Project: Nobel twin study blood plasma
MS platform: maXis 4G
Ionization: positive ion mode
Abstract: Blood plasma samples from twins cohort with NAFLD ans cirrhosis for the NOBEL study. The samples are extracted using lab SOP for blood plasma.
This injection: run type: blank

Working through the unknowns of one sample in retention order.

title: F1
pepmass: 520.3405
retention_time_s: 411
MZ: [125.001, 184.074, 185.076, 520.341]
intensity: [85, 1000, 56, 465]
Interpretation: The ion is C26H51NO7P+. A better scan would help confirm this.

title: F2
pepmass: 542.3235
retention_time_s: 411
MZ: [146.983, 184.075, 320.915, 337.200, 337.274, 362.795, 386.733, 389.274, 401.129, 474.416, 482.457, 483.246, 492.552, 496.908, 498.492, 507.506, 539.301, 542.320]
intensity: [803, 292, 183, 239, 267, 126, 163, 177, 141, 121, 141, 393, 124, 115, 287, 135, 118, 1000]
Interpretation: The ion is C26H50NNaO7P+. A better scan would help confirm this.

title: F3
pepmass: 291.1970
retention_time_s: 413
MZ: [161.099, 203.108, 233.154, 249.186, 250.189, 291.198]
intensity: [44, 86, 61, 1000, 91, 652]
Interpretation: Neutral losses: C2H2O to 249.186. Formula candidates: C18H27O3+ (40% of fragment height). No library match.

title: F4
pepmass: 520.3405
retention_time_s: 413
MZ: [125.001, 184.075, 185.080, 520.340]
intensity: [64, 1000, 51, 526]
ion: [null, "C12H10NO+", null, "C26H51NO7P+ (precursor)"]
Interpretation: Likely the lipid LPC 18:2 (C26H50NO7P, [M+H]+). Confidence 0.83.

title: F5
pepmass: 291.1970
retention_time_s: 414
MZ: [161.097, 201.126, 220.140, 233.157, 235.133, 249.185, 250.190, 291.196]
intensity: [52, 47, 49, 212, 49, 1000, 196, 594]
ion: [null, "C14H17O+ (loss of C4H10O2)", null, null, "C14H19O3+ (loss of C4H8)", "C16H25O2+ (loss of C2H2O)", null, "C18H27O3+ (precursor)"]
Interpretation: The ion is C18H27O3+. A better scan would help confirm this. Confidence 0.97.
Possible structures for C18H26O3 [M+H]+ (probability): 0.10 Octinoxate, CCCCC(CC)COC(=O)C=Cc1ccc(OC)cc1; 0.90 something else

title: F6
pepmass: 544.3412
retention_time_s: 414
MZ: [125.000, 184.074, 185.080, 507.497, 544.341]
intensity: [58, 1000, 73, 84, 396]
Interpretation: The ion is C28H51NO7P+. A better scan would help confirm this.

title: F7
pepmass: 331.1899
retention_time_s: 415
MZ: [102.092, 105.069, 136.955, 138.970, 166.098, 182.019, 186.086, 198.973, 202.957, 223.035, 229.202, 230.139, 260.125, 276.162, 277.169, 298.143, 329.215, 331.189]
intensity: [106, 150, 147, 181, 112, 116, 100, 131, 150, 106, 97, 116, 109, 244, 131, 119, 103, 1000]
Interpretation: Best ion formula, uncertain: C18H28NaO4+. A better scan would help confirm this. Much of the strong signal is not assigned to this ion.

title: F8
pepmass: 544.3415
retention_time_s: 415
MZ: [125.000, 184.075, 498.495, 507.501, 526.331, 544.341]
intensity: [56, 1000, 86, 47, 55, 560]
ion: ["C2H6O4P+", "C12H10NO+", null, null, "C28H49NO6P+ (loss of H2O)", "C28H51NO7P+ (precursor)"]
Interpretation: A weak lead: LPC 20:4, C28H50NO7P, [M+H]+. A better scan would help confirm this. Confidence 0.65.

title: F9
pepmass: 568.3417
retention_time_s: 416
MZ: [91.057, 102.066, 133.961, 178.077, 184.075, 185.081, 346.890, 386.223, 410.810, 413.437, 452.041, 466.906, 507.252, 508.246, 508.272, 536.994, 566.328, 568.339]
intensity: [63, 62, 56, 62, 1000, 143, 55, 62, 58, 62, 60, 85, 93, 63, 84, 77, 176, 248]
ion: [null, null, null, null, "C12H10NO+", null, null, null, null, null, null, null, null, null, null, null, null, "C30H51NO7P+ (precursor)"]
Interpretation: A weak lead: LPC 22:6, C30H50NO7P, [M+H]+. Confidence 0.52.

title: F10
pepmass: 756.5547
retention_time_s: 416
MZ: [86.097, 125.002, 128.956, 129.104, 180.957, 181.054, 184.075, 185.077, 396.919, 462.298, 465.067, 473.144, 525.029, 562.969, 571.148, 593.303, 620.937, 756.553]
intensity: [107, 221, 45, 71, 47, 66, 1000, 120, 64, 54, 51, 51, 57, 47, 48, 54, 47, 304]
ion: ["C5H12N+", null, null, null, null, null, "C12H10NO+", null, null, "C23H45NO6P+", null, null, null, null, null, null, null, "C42H79NO8P+ (precursor)"]
Interpretation: Likely the lipid PC 34:3 (C42H78NO8P, [M+H]+). Confidence 0.78.

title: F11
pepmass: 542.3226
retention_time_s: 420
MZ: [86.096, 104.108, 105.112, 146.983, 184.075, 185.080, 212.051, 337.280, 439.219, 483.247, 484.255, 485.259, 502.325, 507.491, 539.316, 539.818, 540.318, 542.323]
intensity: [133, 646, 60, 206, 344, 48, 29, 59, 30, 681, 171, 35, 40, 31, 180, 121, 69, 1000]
ion: ["C5H12N+", "C5H14NO+", null, "C4H4O4P+", null, null, null, null, null, "C23H41NaO7P+ (loss of C3H9N)", null, null, null, null, null, null, null, null]
Interpretation: Likely the lipid LPC 18:2 (C26H50NO7P, [M+Na]+). Confidence 0.70.

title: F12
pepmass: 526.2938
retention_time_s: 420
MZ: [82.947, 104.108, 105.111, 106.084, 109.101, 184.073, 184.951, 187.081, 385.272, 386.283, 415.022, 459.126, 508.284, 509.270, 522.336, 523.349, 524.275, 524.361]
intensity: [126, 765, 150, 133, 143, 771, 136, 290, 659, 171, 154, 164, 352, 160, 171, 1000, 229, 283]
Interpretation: Best ion formula, uncertain: C27H45NO7P+.

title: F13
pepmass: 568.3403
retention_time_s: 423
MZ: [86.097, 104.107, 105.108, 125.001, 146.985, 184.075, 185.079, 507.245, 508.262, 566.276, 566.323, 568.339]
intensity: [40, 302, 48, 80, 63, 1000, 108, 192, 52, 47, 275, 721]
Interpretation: The ion is C30H51NO7P+. A better scan would help confirm this.

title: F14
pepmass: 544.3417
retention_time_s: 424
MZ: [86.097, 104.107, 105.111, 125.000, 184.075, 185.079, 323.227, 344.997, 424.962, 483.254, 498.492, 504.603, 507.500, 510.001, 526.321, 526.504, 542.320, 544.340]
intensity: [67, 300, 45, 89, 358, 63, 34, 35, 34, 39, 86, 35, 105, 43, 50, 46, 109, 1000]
ion: ["C5H12N+", "C5H14NO+", null, "C2H6O4P+", "C12H10NO+", null, null, null, null, null, null, null, null, null, null, null, null, "C28H51NO7P+ (precursor)"]
Interpretation: Likely the lipid LPC 20:4 (C28H50NO7P, [M+H]+). Confidence 0.75.

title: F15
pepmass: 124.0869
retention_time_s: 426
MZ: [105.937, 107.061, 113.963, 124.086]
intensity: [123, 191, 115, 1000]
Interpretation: C6H10N3+; most likely C6H9N3 as [M+H]+. No structure assigned.
